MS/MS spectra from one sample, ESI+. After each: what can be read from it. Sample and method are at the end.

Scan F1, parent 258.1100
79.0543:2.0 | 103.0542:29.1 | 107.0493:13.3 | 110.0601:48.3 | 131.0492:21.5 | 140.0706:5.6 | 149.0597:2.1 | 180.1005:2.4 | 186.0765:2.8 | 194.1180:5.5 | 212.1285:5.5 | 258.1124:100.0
Fragments with one fitting formula: 110.0601 C6H8NO+, 107.0493 C7H7O+, 103.0542 C8H7+. Tentative formulas, best first: C8H21NO6P+, score 0.40; C10H21KNO4+, score 0.11. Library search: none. Retention 378 s.

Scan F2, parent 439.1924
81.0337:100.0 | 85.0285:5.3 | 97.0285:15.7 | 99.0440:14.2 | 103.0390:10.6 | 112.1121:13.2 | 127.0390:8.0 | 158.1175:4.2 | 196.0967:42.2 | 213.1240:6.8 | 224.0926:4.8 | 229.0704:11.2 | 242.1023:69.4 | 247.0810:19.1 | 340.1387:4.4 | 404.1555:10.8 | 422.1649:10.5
C17H31N2O11+; most likely C17H27NO11 as [M+NH4]+. No structure assigned. Estimated probability 0.71. Retention 369 s.
Peak assignments: 422.1649 C17H28NO11+ loss of NH3; 404.1555 C17H26NO10+ loss of H2O + NH3; 340.1387 C16H22NO7+ loss of CH9NO4; 247.0810 C10H15O7+; 242.1023 C11H16NO5+; 229.0704 C10H13O6+; 224.0926 C11H14NO4+; 213.1240 C10H17N2O3+; 196.0967 C10H14NO3+; 158.1175 C8H16NO2+; 127.0390 C6H7O3+; 112.1121 C7H14N+; 103.0390 C4H7O3+; 99.0440 C5H7O2+; 97.0285 C5H5O2+; 85.0285 C4H5O2+; 81.0337 C5H5O+

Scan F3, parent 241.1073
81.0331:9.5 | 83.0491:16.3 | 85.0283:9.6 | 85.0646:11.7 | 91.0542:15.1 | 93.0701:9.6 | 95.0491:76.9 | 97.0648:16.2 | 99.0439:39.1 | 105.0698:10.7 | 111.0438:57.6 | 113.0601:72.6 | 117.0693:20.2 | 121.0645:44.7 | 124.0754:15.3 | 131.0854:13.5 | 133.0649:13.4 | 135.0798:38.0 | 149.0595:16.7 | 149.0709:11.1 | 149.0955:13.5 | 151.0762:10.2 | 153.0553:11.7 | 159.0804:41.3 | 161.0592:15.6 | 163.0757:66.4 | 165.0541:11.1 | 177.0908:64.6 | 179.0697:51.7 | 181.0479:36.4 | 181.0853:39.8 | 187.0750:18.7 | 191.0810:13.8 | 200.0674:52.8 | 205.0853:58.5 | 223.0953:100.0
Precursor loses 2 H2O to 205.0853, C2H4O2 to 181.0853, CH2O2 + H2O to 177.0908, C6H10O4 to 95.0491. Fragments with one fitting formula: 153.0553 C8H9O3+, 151.0762 C9H11O2+, 131.0854 C10H11+, 117.0693 C9H9+, 113.0601 C6H9O2+, 105.0698 C8H9+, 93.0701 C7H9+, 91.0542 C7H7+, 85.0283 C4H5O2+. Commonly read as 91.0542 (benzyl or tropylium), though other structures fit. Formula: undetermined. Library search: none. Retention 363 s.

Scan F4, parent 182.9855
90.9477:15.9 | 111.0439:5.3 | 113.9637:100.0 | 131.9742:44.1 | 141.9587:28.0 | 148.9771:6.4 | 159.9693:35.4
Reads as inorganic or metal-containing ion. Estimated probability 0.80. Retention 368 s.

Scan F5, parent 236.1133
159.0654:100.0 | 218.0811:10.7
[M+NH4]+ of C9H14O6; best candidate, uncertain: triacetin, CC(=O)OCC(COC(C)=O)OC(C)=O. Estimated probability 0.62. Retention 373 s.
Peak assignments: 159.0654 C7H11O4+ loss of C2H7NO2
Structure candidates for C9H14O6 [M+NH4]+, most likely first: triacetin, CC(=O)OCC(COC(C)=O)OC(C)=O 62%; something else 38%

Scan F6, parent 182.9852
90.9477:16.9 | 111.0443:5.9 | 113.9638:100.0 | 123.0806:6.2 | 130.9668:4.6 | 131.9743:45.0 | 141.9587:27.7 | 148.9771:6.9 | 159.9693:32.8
Reads as inorganic or metal-containing ion. Estimated probability 0.80. Retention 379 s.

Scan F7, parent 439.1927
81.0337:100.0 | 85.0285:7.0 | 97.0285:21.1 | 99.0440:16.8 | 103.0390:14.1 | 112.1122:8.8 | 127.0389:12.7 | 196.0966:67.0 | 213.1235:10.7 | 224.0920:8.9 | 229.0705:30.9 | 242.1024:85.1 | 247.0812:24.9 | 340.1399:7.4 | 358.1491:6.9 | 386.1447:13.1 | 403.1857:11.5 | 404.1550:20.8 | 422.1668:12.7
C17H31N2O11+; most likely C17H27NO11 as [M+NH4]+. No structure assigned. Estimated probability 0.71. Retention 374 s.
Peak assignments: 422.1668 C17H28NO11+ loss of NH3; 404.1550 C17H26NO10+ loss of H2O + NH3; 386.1447 C17H24NO9+ loss of 2 H2O + NH3; 358.1491 C16H24NO8+ loss of CH7NO3; 340.1399 C16H22NO7+ loss of CH9NO4; 247.0812 C10H15O7+; 242.1024 C11H16NO5+; 229.0705 C10H13O6+; 224.0920 C11H14NO4+; 213.1235 C10H17N2O3+; 196.0966 C10H14NO3+; 127.0389 C6H7O3+; 112.1122 C7H14N+; 103.0390 C4H7O3+; 99.0440 C5H7O2+; 97.0285 C5H5O2+; 85.0285 C4H5O2+; 81.0337 C5H5O+

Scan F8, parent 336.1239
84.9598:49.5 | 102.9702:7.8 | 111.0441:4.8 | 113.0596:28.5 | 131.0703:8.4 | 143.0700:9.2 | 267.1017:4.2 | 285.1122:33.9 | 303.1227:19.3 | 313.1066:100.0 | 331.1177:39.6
Reads as calcium adduct ion (CaC14H22N3O4+). Estimated probability 0.66. Retention 368 s.

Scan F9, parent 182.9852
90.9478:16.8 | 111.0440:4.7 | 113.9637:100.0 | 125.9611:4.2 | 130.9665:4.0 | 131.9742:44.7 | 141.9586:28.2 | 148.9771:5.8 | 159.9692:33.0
Reads as inorganic or metal-containing ion. Estimated probability 0.80. Retention 362 s.

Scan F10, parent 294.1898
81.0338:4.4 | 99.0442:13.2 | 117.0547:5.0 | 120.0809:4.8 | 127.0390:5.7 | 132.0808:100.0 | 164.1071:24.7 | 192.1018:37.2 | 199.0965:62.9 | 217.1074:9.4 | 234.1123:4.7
Fragments with one fitting formula: 164.1071 C10H14NO+, 132.0808 C9H10N+, 117.0547 C5H9O3+. Tentative formulas, best first: C13H28NO6+, score 0.25. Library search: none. Retention 359 s.

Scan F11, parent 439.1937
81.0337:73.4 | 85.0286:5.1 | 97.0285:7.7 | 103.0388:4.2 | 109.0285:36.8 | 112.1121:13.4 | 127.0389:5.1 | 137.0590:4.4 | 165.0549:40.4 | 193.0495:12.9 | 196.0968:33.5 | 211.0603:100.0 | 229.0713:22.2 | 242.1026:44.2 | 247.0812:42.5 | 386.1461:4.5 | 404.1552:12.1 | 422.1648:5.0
C17H31N2O11+; most likely C17H27NO11 as [M+NH4]+. No structure assigned. Estimated probability 0.75. Retention 360 s.
Peak assignments: 422.1648 C17H28NO11+ loss of NH3; 404.1552 C17H26NO10+ loss of H2O + NH3; 386.1461 C17H24NO9+ loss of 2 H2O + NH3; 247.0812 C10H15O7+; 242.1026 C11H16NO5+; 229.0713 C10H13O6+; 211.0603 C10H11O5+; 196.0968 C10H14NO3+; 193.0495 C10H9O4+; 165.0549 C9H9O3+; 137.0590 C8H9O2+; 127.0389 C6H7O3+; 112.1121 C7H14N+; 109.0285 C6H5O2+; 103.0388 C4H7O3+; 97.0285 C5H5O2+; 85.0286 C4H5O2+; 81.0337 C5H5O+

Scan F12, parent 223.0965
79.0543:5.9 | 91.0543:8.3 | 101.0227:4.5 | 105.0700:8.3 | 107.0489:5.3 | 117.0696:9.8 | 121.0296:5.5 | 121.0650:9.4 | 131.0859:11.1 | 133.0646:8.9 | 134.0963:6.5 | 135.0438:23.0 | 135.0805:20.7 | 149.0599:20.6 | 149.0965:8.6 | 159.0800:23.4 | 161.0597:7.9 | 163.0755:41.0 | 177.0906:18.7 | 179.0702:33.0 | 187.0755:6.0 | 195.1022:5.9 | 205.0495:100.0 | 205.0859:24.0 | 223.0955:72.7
The ion is C12H15O4+. Estimated probability 1.00. Retention 374 s.
Peak assignments: 223.0955 precursor; 205.0859 C12H13O3+ loss of H2O; 195.1022 C11H15O3+ loss of CO; 187.0755 C12H11O2+ loss of 2 H2O; 179.0702 C10H11O3+ loss of C2H4O; 177.0906 C11H13O2+ loss of CH2O2; 163.0755 C10H11O2+ loss of C2H4O2; 161.0597 C10H9O2+ loss of C2H6O2; 159.0800 C11H11O+ loss of CH2O2 + H2O; 149.0965 C10H13O+ loss of C2H2O3; 149.0599 C9H9O2+ loss of C3H6O2; 135.0805 C9H11O+ loss of C3H4O3; 135.0438 C8H7O2+ loss of C4H8O2; 133.0646 C9H9O+ loss of C3H6O3; 131.0859 C10H11+ loss of C2H4O4; 121.0650 C8H9O+; 117.0696 C9H9+; 107.0489 C7H7O+; 105.0700 C8H9+; 101.0227 C4H5O3+; 91.0543 C7H7+; 79.0543 C6H7+
Structure candidates for C12H16O5 [M+H-H2O]+, most likely first: 2-carboxyethyl-5-furanpentanoic acid, O=C(O)CCCCc1ccc(CCC(=O)O)o1 10%; something else 90%

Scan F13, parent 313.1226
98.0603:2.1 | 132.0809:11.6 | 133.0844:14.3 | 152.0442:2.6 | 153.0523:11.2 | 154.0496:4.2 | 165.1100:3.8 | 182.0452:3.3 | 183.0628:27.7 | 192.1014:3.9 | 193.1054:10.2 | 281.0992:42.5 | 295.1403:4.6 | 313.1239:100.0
Fragments with one fitting formula: 132.0809 C9H10N+, 98.0603 C5H8NO+. Formula: undetermined. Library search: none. Retention 356 s.

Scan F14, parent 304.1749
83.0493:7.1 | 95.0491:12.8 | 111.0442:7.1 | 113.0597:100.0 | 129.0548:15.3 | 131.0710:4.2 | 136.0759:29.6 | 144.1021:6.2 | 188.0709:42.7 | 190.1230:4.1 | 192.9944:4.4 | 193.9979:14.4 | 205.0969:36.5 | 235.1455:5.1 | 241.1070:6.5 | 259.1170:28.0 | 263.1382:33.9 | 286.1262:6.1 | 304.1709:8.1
Ion formula probably C14H26NO6+. A better scan would help confirm this. Estimated probability 0.80. Retention 359 s.
Peak assignments: 259.1170 C12H19O6+ loss of C2H7N; 241.1070 C12H17O5+ loss of C2H9NO; 190.1230 C12H16NO+; 188.0709 C11H10NO2+; 131.0710 C6H11O3+; 129.0548 C6H9O3+; 113.0597 C6H9O2+; 111.0442 C6H7O2+; 95.0491 C6H7O+; 83.0493 C5H7O+

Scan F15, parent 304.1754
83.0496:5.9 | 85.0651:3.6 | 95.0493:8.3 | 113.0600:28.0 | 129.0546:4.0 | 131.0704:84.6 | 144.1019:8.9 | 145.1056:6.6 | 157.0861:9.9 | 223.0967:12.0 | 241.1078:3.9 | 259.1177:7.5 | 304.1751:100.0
C14H26NO6+; most likely C14H22O6 as [M+NH4]+. No structure assigned. Estimated probability 0.73. Retention 364 s.
Peak assignments: 304.1751 precursor; 259.1177 C12H19O6+ loss of C2H7N; 241.1078 C12H17O5+ loss of C2H9NO; 223.0967 C12H15O4+ loss of C2H11NO2; 157.0861 C8H13O3+; 131.0704 C6H11O3+; 129.0546 C6H9O3+; 113.0600 C6H9O2+; 95.0493 C6H7O+; 85.0651 C5H9O+; 83.0496 C5H7O+

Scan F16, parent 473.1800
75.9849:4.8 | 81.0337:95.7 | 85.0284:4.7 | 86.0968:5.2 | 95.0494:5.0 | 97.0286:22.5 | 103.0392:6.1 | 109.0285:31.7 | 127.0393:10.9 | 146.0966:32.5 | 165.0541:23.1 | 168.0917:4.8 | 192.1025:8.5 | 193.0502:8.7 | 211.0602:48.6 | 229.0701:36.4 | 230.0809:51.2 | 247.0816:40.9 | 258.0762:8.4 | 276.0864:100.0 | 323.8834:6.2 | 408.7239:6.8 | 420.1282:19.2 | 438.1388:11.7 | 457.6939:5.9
Fragments with one fitting formula: 146.0966 C10H12N+, 127.0393 C6H7O3+, 109.0285 C6H5O2+, 103.0392 C4H7O3+, 97.0286 C5H5O2+, 86.0968 C5H12N+, 81.0337 C5H5O+. Formula: undetermined. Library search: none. Retention 377 s.

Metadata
Sample origin: Serratia plymuthica
Instrument: Q-Exactive
Preparation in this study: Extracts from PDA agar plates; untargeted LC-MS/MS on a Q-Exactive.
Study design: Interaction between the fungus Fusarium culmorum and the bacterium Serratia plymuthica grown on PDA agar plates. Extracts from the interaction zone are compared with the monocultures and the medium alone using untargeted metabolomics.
Medium: PDA agar
Treatment: monoculture
Data set: Fusarium - Serratia Interaction
Accession: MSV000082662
